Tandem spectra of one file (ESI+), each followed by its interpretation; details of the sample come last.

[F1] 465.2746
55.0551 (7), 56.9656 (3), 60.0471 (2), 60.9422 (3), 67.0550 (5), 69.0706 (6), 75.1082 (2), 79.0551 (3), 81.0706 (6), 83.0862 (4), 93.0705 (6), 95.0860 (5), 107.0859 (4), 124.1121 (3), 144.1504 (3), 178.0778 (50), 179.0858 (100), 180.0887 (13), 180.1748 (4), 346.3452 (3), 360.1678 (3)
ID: Tentative composition C28H37N2O4+. Class: Fluorenes. Elutes at 11.4 min. Energy setting: 55.
Peak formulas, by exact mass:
179.0858: C14H11+
178.0778: C14H10+•
107.0859: C8H11+
95.0860: C7H11+
93.0705: C7H9+
83.0862: C6H11+
81.0706: C6H9+
69.0706: C5H9+
67.0550: C5H7+
55.0551: C4H7+

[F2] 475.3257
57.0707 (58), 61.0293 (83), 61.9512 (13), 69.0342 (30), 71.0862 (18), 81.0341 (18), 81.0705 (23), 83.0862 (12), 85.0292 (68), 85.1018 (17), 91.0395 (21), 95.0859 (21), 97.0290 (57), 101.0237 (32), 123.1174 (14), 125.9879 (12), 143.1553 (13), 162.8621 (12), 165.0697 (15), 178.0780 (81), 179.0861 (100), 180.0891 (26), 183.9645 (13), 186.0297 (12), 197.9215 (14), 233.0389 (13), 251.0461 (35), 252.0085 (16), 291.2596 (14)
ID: Fragments with one fitting formula: 143.1553 C8H19N2+, 123.1174 C9H15+, 101.0237 C4H5O3+, 97.0290 C5H5O2+, 95.0859 C7H11+, 91.0395 C3H7O3+, 85.1018 C6H13+, 85.0292 C4H5O2+, 83.0862 C6H11+, 81.0705 C6H9+, 81.0341 C5H5O+, 71.0862 C5H11+, 69.0342 C4H5O+, 61.0293 C2H5O2+, 57.0707 C4H9+. Elutes at 11.4 min. Energy setting: 55.

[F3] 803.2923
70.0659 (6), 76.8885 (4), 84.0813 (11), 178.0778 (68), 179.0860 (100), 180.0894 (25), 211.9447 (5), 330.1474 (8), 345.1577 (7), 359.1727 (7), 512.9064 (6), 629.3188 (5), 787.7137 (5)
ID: Fragments with one fitting formula: 84.0813 C5H10N+, 70.0659 C4H8N+. Elutes at 11.4 min. Energy setting: 55.

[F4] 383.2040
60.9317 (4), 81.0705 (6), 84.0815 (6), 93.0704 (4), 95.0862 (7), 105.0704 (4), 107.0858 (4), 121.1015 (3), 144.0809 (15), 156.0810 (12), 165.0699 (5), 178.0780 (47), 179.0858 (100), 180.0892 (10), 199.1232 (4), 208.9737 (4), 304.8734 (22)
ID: [M+Na]+ of C18H32O7, probably Tributyl citrate, CCCCOC(=O)CC(O)(CC(=O)OCCCC)C(=O)OCCCC. Class: Carboxylic acids and derivatives. This ion alone may not settle the call. Elutes at 11.4 min. Energy setting: 55.
Peak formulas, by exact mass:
179.0858: C14H11+
178.0780: C14H10+•
165.0699: C13H9+
107.0858: C8H11+
105.0704: C8H9+
95.0862: C7H11+
81.0705: C6H9+

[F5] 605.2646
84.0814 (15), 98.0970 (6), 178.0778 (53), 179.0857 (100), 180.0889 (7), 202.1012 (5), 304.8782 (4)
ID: [M+H]+ of C37H36N2O6; a weak lead is CN(C(=O)OCC1c2ccccc2-c2ccccc21)C(CCCCNC(=O)OCC1c2ccccc2-c2ccccc21)C(=O)O or something close to it. Class: Fluorenes. Elutes at 11.4 min. Energy setting: 55.
Peak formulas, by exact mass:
179.0857: C14H11+
178.0778: C14H10+•
98.0970: C6H12N+
84.0814: C5H10N+
Possible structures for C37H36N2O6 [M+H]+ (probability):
0.41 CN(C(=O)OCC1c2ccccc2-c2ccccc21)C(CCCCNC(=O)OCC1c2ccccc2-c2ccccc21)C(=O)O
0.04 CN(CCCCC(NC(=O)OCC1c2ccccc2-c2ccccc21)C(=O)O)C(=O)OCC1c2ccccc2-c2ccccc21 (in silico)
0.55 other

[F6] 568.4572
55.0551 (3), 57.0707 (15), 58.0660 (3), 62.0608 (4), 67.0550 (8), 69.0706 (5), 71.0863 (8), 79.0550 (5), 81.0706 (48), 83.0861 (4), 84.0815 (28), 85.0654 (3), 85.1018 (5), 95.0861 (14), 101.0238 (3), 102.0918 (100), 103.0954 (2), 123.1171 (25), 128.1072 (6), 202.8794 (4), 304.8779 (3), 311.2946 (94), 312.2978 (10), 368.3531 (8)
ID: C33H62NO6+; most likely C33H61NO6 as [M+H]+. No structure assigned. Elutes at 11.4 min. Energy setting: 55.
Peak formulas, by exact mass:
368.3531: C23H46NO2+
128.1072: C7H14NO+
123.1171: C9H15+
102.0918: C5H12NO+
95.0861: C7H11+
85.1018: C6H13+
84.0815: C5H10N+
81.0706: C6H9+
79.0550: C6H7+
71.0863: C5H11+
69.0706: C5H9+
67.0550: C5H7+
62.0608: C2H8NO+
57.0707: C4H9+
Possible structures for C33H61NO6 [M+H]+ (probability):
0.13 CCCCCCCCCCCCCCCCCC(=O)OCCN1C(C)(C)CC(OC(=O)CCC(=O)O)CC1(C)C (in silico)
0.87 other

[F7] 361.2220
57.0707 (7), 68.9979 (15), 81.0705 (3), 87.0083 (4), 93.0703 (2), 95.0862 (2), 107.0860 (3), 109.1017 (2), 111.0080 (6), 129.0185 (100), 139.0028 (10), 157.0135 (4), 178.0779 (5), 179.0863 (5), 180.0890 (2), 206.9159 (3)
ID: [M+H]+ of C18H32O7; probably Tributyl citrate, CCCCOC(=O)CC(O)(CC(=O)OCCCC)C(=O)OCCCC or a near isomer. Class: Carboxylic acids and derivatives. Elutes at 11.4 min. Energy setting: 55.
Peak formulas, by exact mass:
179.0863: C14H11+
157.0135: C6H5O5+
129.0185: C5H5O4+
111.0080: C5H3O3+
68.9979: C3HO2+
57.0707: C4H9+
Possible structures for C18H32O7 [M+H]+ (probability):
0.37 Tributyl citrate, CCCCOC(=O)CC(O)(CC(=O)OCCCC)C(=O)OCCCC
0.08 dibutyl 2-(1-butylperoxyethenyl)-2-hydroxybutanedioate, C=C(OOCCCC)C(O)(CC(=O)OCCCC)C(=O)OCCCC
0.04 tris(2-methylpropyl) 2-hydroxypropane-1,2,3-tricarboxylate, CC(C)COC(=O)CC(O)(CC(=O)OCC(C)C)C(=O)OCC(C)C
0.51 other

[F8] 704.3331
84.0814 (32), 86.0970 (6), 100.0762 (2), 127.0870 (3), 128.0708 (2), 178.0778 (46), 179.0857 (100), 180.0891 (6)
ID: Tentative composition C42H46N3O7+. Class: Carboxylic acids and derivatives. Elutes at 11.4 min. Energy setting: 55.
Peak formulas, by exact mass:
179.0857: C14H11+
178.0778: C14H10+•
86.0970: C5H12N+
84.0814: C5H10N+

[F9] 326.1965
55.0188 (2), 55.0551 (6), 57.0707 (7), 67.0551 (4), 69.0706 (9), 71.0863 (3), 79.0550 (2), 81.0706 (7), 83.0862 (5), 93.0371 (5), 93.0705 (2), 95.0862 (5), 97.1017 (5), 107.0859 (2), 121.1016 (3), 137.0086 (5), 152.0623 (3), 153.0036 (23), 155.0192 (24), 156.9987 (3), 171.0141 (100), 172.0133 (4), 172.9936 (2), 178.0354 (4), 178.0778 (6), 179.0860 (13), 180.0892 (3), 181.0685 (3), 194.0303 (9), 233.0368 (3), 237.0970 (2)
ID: Fragments with one fitting formula: 97.1017 C7H13+, 95.0862 C7H11+, 83.0862 C6H11+, 81.0706 C6H9+, 69.0706 C5H9+. Elutes at 11.4 min. Energy setting: 55.

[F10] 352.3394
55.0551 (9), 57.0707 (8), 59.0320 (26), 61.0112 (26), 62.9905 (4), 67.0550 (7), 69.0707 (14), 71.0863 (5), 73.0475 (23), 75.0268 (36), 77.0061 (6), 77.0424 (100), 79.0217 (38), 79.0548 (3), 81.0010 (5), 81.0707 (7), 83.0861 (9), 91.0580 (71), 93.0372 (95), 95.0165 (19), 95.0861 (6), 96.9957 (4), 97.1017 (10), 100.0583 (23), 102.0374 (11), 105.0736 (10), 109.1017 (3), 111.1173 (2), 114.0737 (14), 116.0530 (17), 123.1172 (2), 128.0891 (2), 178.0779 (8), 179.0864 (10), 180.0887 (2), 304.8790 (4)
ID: Fragments with one fitting formula: 97.1017 C7H13+, 95.0861 C7H11+, 83.0861 C6H11+, 81.0707 C6H9+, 71.0863 C5H11+, 69.0707 C5H9+, 67.0550 C5H7+, 57.0707 C4H9+. Elutes at 11.4 min. Energy setting: 55.

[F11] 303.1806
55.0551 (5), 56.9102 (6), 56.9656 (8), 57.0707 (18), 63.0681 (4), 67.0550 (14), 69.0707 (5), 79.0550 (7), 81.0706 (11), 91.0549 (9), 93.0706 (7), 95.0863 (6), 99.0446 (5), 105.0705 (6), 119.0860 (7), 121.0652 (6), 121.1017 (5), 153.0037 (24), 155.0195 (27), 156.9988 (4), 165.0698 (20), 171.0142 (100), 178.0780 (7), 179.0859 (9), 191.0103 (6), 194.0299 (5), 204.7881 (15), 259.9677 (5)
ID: Tentative composition C15H27O6+. This spectrum alone may not be enough to confirm it. Much of the strong signal is not assigned to this ion. Elutes at 11.4 min. Energy setting: 55.

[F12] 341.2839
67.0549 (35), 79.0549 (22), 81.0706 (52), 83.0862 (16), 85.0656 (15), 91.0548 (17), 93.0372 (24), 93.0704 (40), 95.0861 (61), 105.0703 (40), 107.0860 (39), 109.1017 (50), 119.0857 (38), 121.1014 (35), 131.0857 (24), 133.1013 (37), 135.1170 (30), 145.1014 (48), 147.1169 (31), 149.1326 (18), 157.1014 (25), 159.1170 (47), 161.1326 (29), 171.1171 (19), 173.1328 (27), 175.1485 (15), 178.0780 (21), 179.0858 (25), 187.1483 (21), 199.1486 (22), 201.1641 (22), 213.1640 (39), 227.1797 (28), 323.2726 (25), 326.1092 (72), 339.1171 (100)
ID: Ion formula C24H37O+; adduct and structure open. Elutes at 11.4 min. Energy setting: 55.
Peak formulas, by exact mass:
227.1797: C17H23+
213.1640: C16H21+
201.1641: C15H21+
199.1486: C15H19+
187.1483: C14H19+
175.1485: C13H19+
173.1328: C13H17+
171.1171: C13H15+
161.1326: C12H17+
159.1170: C12H15+
157.1014: C12H13+
149.1326: C11H17+
147.1169: C11H15+
145.1014: C11H13+
135.1170: C10H15+
133.1013: C10H13+
131.0857: C10H11+
121.1014: C9H13+
119.0857: C9H11+
109.1017: C8H13+
107.0860: C8H11+
105.0703: C8H9+
95.0861: C7H11+
93.0704: C7H9+
91.0548: C7H7+
85.0656: C5H9O+
83.0862: C6H11+
81.0706: C6H9+
79.0549: C6H7+
67.0549: C5H7+
Possible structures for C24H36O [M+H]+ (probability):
0.11 C#CCC(C)C1CCC2C3CC=C4CC(O)CCC4(C)C3CCC12C
0.89 other

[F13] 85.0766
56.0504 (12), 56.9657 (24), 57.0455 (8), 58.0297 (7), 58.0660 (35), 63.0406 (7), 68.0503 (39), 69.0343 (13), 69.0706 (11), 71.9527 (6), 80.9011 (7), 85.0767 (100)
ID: C4H9N2+; most likely C4H8N2 as [M+H]+. No structure assigned. Elutes at 11.5 min. Energy setting: 55.
Peak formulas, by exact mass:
85.0767: C4H9N2+ (precursor)
68.0503: C4H6N+
58.0660: C3H8N+
57.0455: C2H5N2+
56.0504: C3H6N+
Possible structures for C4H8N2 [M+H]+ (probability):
0.23 Dimethylaminoacetonitrile, CN(C)CC#N
0.06 2-methyl-4,5-dihydro-1H-imidazole, CC1=NCCN1
0.71 other

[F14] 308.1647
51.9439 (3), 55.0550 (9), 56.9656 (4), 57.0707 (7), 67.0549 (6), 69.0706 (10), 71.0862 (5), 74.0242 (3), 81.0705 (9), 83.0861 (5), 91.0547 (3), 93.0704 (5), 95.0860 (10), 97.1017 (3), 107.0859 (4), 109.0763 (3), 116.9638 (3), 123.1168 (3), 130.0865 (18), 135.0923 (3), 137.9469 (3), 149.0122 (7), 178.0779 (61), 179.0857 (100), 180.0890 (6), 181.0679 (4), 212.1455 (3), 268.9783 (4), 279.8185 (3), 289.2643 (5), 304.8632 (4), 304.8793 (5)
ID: C20H22NO2+; most likely C20H21NO2 as [M+H]+. No structure assigned. Class: Fluorenes. Elutes at 11.5 min. Energy setting: 55.
Peak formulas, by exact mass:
179.0857: C14H11+
178.0779: C14H10+•
130.0865: C6H12NO2+
95.0860: C7H11+
93.0704: C7H9+
83.0861: C6H11+
81.0705: C6H9+
71.0862: C5H11+
69.0706: C5H9+
67.0549: C5H7+
57.0707: C4H9+
55.0550: C4H7+
Possible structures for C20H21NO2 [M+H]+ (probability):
0.05 9H-fluoren-9-ylmethyl 2-methylpyrrolidine-1-carboxylate, CC1CCCN1C(=O)OCC1c2ccccc2-c2ccccc21
0.05 9H-fluoren-9-ylmethyl piperidine-1-carboxylate, O=C(OCC1c2ccccc2-c2ccccc21)N1CCCCC1
0.90 other

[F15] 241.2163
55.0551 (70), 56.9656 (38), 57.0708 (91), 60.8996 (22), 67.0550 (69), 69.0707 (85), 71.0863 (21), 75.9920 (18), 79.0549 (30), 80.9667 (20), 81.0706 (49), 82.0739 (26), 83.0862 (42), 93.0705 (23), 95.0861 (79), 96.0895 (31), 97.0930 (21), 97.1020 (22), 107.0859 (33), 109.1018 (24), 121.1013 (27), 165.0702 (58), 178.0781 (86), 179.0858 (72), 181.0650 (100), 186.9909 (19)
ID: Tentative composition C15H29O2+. Elutes at 11.5 min. Energy setting: 55.
Peak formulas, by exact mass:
121.1013: C9H13+
109.1018: C8H13+
107.0859: C8H11+
97.1020: C7H13+
95.0861: C7H11+
93.0705: C7H9+
83.0862: C6H11+
81.0706: C6H9+
79.0549: C6H7+
71.0863: C5H11+
69.0707: C5H9+
67.0550: C5H7+
57.0708: C4H9+
55.0551: C4H7+
Possible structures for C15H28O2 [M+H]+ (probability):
0.10 Cyclopentadecanolide, O=C1CCCCCCCCCCCCCCO1
0.90 other

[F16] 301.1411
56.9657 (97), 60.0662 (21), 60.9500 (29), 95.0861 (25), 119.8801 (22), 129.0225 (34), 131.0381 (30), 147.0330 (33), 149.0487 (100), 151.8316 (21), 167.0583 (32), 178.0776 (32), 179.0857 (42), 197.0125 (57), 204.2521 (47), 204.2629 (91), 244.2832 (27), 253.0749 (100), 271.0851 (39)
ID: Ion formula C16H22NaO4+; adduct and structure open. This ion alone may not settle the call. Much of the strong signal is not assigned to this ion. Elutes at 11.5 min. Energy setting: 55.

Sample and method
Organism: Bacteroides fragilis
Acquired on: Thermo Q-Exactive HF
Study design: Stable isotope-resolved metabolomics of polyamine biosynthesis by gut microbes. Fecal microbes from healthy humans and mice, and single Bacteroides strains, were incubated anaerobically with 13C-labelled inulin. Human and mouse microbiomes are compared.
Method: Fmoc-derivatization-LC-HRMS
Treatment: 13C-labelled inulin tracer
Strain: ATCC 25285
Time: 24 h
Material: microbial cells
Dataset: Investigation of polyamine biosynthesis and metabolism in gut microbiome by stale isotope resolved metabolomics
